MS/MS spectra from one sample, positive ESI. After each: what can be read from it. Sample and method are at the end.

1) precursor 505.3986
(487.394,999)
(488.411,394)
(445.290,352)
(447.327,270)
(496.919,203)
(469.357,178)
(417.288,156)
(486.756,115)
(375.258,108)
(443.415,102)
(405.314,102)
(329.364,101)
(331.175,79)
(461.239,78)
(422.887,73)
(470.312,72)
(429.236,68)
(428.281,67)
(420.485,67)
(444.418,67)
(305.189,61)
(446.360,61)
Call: Best ion formula, uncertain: C30H53N2O4+. Eluted at 31.3 min.

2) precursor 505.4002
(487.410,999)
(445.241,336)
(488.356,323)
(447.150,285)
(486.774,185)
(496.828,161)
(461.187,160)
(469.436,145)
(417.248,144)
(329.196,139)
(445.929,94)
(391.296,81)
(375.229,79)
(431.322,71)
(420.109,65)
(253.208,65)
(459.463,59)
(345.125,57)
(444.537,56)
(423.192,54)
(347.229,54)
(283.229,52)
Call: Best ion formula, uncertain: C30H53N2O4+. This scan alone may not settle the call. Some main peaks are unassigned, so the spectrum may be mixed. Eluted at 30.9 min.

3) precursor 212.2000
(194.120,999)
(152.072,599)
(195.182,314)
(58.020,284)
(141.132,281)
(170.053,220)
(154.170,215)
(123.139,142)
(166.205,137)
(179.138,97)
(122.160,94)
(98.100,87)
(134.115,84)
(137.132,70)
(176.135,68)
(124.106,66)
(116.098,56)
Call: Best ion formula, uncertain: C13H26NO+. This scan alone may not settle the call. Some main peaks are unassigned, so the spectrum may be mixed. Eluted at 30.9 min.

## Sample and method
Species: Homo sapiens
Instrument: LTQ Orbitrap Velos
Preparation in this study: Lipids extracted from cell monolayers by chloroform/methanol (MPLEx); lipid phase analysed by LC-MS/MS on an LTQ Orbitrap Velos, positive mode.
Sample: treatment: Ebola virus infection; extract: chloroform/methanol lipid phase (MPLEx); material: hepatocarcinoma cell line cells; time: 8 h; method: lipidomics LC-MS/MS positive mode, LTQ Orbitrap Velos
Dataset: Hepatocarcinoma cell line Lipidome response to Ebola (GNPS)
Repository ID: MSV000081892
